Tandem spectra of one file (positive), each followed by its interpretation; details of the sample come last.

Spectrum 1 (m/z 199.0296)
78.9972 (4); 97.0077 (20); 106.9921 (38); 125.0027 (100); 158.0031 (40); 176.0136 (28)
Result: Probably not a sample metabolite as such: calcium adduct ion, CaC8H7N4+. A better scan would help confirm this. It comes off at 0.9 min.

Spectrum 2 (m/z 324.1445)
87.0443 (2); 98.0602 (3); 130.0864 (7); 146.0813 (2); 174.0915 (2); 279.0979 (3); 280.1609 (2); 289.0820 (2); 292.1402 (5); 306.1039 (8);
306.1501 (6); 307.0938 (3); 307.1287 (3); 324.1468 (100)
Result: Small ions: 146.0813 C6H12NO3+, 130.0864 C6H12NO2+, 98.0602 C5H8NO+, 87.0443 C4H7O2+. It comes off at 1.0 min.

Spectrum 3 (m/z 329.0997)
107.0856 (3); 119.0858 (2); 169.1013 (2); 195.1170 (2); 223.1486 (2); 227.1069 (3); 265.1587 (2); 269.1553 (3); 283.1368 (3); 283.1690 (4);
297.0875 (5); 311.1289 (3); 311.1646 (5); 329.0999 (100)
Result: C16H18NaO6+; most likely C16H18O6 as [M+Na]+. No structure assigned. This ion alone may not settle the call. It comes off at 6.7 min.
Peak formulas, by exact mass: 107.0856: C8H11+; 119.0858: C9H11+; 169.1013: C13H13+; 227.1069: C15H15O2+; 329.0999: C16H18NaO6+ (precursor)

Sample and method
Source given for the study: environmental samples
MS platform: Q Exactive
Method: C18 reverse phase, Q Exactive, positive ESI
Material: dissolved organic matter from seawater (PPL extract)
Extract: solid phase extraction (PPL), methanol
Title: Lab ETNP 2017 and 2018
